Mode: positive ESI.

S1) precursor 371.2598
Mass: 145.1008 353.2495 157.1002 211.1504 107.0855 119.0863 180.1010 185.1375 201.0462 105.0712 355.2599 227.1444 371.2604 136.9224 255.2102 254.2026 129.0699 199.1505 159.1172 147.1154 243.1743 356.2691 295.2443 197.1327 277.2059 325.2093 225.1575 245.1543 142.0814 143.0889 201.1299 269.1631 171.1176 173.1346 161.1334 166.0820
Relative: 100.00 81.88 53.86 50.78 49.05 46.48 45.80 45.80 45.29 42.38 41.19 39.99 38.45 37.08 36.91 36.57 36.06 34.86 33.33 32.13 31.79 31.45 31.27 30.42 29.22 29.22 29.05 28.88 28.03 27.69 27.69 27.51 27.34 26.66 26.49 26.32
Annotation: Ion C24H35O3+, likely [M+H-2H2O]+ of C24H38O5; structure open. It comes off at 359 s.

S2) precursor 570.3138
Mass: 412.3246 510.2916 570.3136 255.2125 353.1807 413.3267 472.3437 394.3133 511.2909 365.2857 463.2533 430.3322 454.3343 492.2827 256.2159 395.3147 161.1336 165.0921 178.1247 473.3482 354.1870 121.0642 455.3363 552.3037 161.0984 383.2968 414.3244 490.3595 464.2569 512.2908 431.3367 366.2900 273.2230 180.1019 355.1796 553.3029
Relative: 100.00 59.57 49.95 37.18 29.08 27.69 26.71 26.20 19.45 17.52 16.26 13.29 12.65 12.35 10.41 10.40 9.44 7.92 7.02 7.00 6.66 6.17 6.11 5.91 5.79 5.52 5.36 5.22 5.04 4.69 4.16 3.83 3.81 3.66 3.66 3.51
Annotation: Ion C29H48NO8S+, likely [M+H]+ of C29H47NO8S; structure open. Likely class: Steroids and steroid derivatives. It comes off at 359 s.
Annotated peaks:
- 121.0642: C8H9O+
- 161.0984: C8H17OS+
- 165.0921: C10H13O2+
- 178.1247: C8H20NOS+
- 255.2125: C16H31S+
- 454.3343: C26H48NO3S+ (C3O5 lost)
- 463.2533: C26H39O5S+ (C3H9NO3 lost)
- 472.3437: C29H46NO4+ (H2O4S lost)
- 510.2916: C27H44NO6S+ (C2H4O2 lost)
- 570.3136: C29H48NO8S+ precursor

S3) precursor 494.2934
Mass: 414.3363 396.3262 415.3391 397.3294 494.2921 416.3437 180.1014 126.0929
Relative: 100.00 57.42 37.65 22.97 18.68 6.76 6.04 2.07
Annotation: Ion C27H44NO5S+, likely [M+H]+ of C27H43NO5S; structure open. It comes off at 333 s.
Annotated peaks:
- 396.3262: C27H42NO+ (H2O4S lost)
- 414.3363: C27H44NO2+ (SO3 lost)
- 494.2921: C27H44NO5S+ precursor

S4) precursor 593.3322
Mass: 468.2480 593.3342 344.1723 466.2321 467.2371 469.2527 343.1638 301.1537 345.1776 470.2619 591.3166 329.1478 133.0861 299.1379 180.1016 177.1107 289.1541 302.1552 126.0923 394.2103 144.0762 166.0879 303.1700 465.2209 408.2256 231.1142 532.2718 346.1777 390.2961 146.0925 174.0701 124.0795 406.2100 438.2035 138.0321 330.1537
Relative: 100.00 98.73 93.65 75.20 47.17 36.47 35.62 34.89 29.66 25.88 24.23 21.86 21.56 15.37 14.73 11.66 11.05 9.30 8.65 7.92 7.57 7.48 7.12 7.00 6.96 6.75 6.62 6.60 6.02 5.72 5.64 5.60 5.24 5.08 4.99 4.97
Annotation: Ion C33H45N4O6+, likely [M+H]+ of C33H44N4O6; structure open. Likely class: Tetrapyrroles and derivatives. A better scan would help confirm this. It comes off at 363 s.
Chance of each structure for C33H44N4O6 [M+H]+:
- 0.30 C=CC1=C(C)C(Cc2[nH]c(Cc3[nH]c(CC4NC(=O)C(C)C4CC)c(C)c3CCC(=O)O)c(CCC(=O)O)c2C)NC1=O
- 0.04 CCC=C(C)C(Cc1[nH]c(C=C2N=C(CC3NC(=O)C(C)=C3CC)C(C)=C2CCC(=O)O)c(CCC(=O)O)c1C)NC=O
- 0.66 not listed
Annotated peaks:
- 126.0923: C7H12NO+
- 144.0762: C5H10N3O2+
- 146.0925: C5H12N3O2+
- 231.1142: C13H15N2O2+
- 289.1541: C16H21N2O3+
- 299.1379: C17H19N2O3+
- 301.1537: C17H21N2O3+
- 303.1700: C17H23N2O3+
- 343.1638: C19H23N2O4+
- 394.2103: C23H28N3O3+ (C10H17NO3 lost)
- 406.2100: C24H28N3O3+ (C9H17NO3 lost)
- 408.2256: C24H30N3O3+ (C9H15NO3 lost)
- 438.2035: C24H28N3O5+ (C9H17NO lost)
- 466.2321: C26H32N3O5+ (C7H13NO lost)
- 468.2480: C26H34N3O5+ (C7H11NO lost)
- 470.2619: C26H36N3O5+ (C7H9NO lost)
- 532.2718: C32H38NO6+ (CH7N3 lost)
- 593.3342: C33H45N4O6+ precursor

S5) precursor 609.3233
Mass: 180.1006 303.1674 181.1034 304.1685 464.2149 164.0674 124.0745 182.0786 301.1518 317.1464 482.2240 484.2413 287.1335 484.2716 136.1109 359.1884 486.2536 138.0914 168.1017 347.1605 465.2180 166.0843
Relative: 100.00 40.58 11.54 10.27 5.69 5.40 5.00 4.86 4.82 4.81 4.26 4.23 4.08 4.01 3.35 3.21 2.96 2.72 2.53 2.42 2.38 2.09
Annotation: Ion C33H45N4O7+, likely [M+H]+ of C33H44N4O7; structure open. Likely class: Tetrapyrroles and derivatives. It comes off at 356 s.
Chance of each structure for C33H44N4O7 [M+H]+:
- 0.30 CCC1=C(C)C(Cc2[nH]c(Cc3[nH]c(CC4NC(=O)C(C)=C4CCO)c(C)c3CCC(=O)O)c(CCC(=O)O)c2C)NC1=O
- 0.04 CC=C1C(=O)NC(Cc2[nH]c(Cc3[nH]c(=CC4NC(=O)C(C)C4CC)c(=CO)c3CCC(=O)O)c(CCC(=O)O)c2C)C1C
- 0.04 CCC1C(=O)NC(Cc2[nH]c(Cc3[nH]c(C=C4NC(=O)C(C)C4CC)c(C)c3CCC(=O)O)c(CCC(=O)O)c2C)C1=CO
- 0.62 not listed
Annotated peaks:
- 164.0674: C4H10N3O4+
- 287.1335: C11H19N4O5+
- 317.1464: C12H21N4O6+
- 464.2149: C26H30N3O5+ (C7H15NO2 lost)
- 482.2240: C26H32N3O6+ (C7H13NO lost)
- 484.2413: C26H34N3O6+ (C7H11NO lost)

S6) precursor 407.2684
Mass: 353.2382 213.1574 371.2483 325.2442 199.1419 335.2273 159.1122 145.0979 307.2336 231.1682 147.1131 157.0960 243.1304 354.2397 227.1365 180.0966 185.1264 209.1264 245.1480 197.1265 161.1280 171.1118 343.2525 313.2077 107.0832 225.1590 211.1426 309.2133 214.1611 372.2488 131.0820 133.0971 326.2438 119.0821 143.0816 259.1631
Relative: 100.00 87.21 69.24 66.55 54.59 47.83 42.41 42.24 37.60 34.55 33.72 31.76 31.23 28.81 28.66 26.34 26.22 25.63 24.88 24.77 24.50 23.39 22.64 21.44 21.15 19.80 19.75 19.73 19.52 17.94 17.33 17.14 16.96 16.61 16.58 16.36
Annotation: Mass differences fit 2 H2O to 371.2483, 3 H2O to 353.2382, CH2O2 + H2O to 343.2525. It comes off at 353 s.

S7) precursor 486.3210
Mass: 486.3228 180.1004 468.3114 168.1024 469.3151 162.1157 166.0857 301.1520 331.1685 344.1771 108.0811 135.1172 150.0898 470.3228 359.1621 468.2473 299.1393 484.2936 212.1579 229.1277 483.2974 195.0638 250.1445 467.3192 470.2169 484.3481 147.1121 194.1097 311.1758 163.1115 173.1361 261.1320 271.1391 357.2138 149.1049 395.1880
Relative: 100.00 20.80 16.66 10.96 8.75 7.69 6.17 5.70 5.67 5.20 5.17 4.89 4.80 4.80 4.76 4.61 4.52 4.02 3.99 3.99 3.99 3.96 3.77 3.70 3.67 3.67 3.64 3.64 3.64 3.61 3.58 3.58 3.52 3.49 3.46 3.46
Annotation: Best ion formula, uncertain: C29H44NO5+. A better scan would help confirm this. It comes off at 337 s.

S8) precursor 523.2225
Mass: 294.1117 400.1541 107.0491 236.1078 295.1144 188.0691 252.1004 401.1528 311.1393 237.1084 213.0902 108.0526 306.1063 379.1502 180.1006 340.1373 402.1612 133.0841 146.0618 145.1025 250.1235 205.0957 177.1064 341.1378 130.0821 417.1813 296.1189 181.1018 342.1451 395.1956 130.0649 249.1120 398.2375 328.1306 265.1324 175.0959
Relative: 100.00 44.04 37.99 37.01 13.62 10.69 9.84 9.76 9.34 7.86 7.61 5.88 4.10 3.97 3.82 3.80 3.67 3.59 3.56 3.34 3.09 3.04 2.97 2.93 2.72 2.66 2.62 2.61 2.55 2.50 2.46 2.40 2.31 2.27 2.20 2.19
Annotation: Best ion formula, uncertain: C32H31N2O5+. It comes off at 335 s.
Annotated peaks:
- 107.0491: C7H7O+
- 188.0691: C11H10NO2+
- 213.0902: C14H13O2+
- 236.1078: C16H14NO+
- 252.1004: C16H14NO2+
- 294.1117: C18H16NO3+
- 311.1393: C18H19N2O3+
- 400.1541: C25H22NO4+ (C7H9NO lost)
- 401.1528: C29H21O2+ (C3H10N2O3 lost)

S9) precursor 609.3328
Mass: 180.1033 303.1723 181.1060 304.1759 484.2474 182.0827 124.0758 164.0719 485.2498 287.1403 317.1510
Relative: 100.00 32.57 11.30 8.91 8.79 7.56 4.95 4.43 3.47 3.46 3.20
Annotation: Best ion formula, uncertain: C33H45N4O7+. A better scan would help confirm this. It comes off at 361 s.

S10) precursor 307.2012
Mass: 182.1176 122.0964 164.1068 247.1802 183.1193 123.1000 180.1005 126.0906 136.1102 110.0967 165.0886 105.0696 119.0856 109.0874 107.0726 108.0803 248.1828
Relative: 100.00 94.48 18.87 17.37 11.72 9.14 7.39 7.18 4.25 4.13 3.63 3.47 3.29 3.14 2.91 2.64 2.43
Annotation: Best ion formula, uncertain: C17H27N2O3+. It comes off at 343 s.
Annotated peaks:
- 110.0967: C7H12N+ (C10H15NO3 lost)
- 122.0964: C8H12N+ (C9H15NO3 lost)
- 126.0906: C7H12NO+ (C10H15NO2 lost)
- 164.1068: C10H14NO+ (C7H13NO2 lost)
- 182.1176: C10H16NO2+ (C7H11NO lost)
- 247.1802: C15H23N2O+ (C2H4O2 lost)

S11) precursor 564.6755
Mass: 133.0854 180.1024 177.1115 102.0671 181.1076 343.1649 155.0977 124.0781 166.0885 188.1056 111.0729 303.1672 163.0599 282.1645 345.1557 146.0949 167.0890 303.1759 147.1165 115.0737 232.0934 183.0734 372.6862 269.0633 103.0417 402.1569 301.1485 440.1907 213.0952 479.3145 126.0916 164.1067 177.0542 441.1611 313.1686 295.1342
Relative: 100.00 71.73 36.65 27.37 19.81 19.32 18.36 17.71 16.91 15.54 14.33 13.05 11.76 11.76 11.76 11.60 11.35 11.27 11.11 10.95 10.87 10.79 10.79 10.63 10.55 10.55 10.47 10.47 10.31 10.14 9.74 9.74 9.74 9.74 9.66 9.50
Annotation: Small ions: 147.1165 C11H15+. It comes off at 340 s.

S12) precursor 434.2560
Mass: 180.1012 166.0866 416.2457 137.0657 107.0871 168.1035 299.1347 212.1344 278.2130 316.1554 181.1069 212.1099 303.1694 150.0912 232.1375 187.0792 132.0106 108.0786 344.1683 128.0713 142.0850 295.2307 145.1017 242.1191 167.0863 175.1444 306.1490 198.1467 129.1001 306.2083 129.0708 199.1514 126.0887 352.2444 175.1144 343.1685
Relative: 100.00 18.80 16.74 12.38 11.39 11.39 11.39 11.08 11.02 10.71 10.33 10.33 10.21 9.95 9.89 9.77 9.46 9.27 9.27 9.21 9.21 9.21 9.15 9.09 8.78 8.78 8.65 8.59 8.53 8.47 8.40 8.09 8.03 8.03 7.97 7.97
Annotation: Best ion formula, uncertain: C24H36NO6+. It comes off at 332 s.
Annotated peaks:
- 128.0713: C6H10NO2+
- 129.0708: C10H9+
- 142.0850: C7H12NO2+
- 145.1017: C11H13+
- 150.0912: C9H12NO+
- 166.0866: C9H12NO2+
- 167.0863: C13H11+
- 242.1191: C15H16NO2+ (C9H20O4 lost)
- 278.2130: C17H28NO2+ (C7H8O4 lost)
- 306.2083: C18H28NO3+ (C6H8O3 lost)
- 316.1554: C18H22NO4+ (C6H14O2 lost)
- 416.2457: C24H34NO5+ (H2O lost)

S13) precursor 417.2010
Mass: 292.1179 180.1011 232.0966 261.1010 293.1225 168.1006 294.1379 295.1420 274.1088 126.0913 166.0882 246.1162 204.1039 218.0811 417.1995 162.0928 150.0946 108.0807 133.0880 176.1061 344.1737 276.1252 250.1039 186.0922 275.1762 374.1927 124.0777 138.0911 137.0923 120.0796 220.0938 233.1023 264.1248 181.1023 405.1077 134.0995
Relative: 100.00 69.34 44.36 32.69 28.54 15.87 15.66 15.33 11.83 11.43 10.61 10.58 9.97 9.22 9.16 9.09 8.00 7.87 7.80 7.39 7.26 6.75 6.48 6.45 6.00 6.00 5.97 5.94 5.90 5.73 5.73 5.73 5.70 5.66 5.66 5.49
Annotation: Small ions: 108.0807 C7H10N+. It comes off at 337 s.

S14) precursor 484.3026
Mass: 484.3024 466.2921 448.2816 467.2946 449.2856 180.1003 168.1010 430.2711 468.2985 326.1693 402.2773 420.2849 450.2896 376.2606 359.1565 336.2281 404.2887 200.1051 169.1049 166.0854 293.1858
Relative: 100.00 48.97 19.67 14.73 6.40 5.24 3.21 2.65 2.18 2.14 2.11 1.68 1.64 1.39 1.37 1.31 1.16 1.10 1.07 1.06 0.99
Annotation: Ion C29H42NO5+, likely [M+H]+ of C29H41NO5; structure open. It comes off at 344 s.
Chance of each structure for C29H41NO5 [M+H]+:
- 0.13 CC1CC(=O)C2CC(=O)C3C(C)(CC45OC(=O)CC3(C)C4(C)CCC34CC(C)CC(CN35)O4)C2C1 (in silico)
- 0.06 C=C1CC2C(CC(=O)C3C2(C)CC24OC(=O)CC3(C)C2(C)CCC23CC(C)CC(CN24)O3)CC1O
- 0.81 not listed
Annotated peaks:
- 168.1010: C9H14NO2+
- 402.2773: C28H36NO+ (CH6O4 lost)
- 448.2816: C29H38NO3+ (2 H2O lost)
- 466.2921: C29H40NO4+ (H2O lost)
- 484.3024: C29H42NO5+ precursor

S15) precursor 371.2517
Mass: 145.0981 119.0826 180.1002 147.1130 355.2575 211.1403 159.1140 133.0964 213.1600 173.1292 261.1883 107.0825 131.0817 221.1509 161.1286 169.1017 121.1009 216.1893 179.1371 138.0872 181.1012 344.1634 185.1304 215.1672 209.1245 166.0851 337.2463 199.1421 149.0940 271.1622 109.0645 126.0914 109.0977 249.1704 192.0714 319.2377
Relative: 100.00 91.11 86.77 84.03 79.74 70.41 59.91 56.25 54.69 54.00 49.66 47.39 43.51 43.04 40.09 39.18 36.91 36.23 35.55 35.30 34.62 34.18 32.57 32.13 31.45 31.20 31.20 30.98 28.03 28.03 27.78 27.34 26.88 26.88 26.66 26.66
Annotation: Small ions: 169.1017 C13H13+, 133.0964 C5H13N2O2+, 121.1009 C9H13+. It comes off at 354 s.

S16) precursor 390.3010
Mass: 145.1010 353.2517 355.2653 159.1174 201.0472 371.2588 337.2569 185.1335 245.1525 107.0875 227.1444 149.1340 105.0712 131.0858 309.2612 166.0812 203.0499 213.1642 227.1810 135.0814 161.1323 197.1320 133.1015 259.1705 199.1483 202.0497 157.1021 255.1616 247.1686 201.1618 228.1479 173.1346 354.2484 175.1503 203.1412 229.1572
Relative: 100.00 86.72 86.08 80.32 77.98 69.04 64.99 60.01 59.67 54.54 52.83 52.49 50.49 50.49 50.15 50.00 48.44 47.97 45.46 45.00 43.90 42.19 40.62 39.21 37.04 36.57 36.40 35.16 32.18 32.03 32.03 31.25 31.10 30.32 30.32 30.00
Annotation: Composition C24H40NO3+; not identified further. It comes off at 360 s.

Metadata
Organisms in the study include: Homo sapiens, Rattus norvegicus
Mass spectrometer: maXis
Preparation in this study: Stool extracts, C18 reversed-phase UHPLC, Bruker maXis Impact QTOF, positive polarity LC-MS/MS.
This injection: method: C18 RP-UHPLC, positive mode, Bruker maXis Impact; material: stool
Study: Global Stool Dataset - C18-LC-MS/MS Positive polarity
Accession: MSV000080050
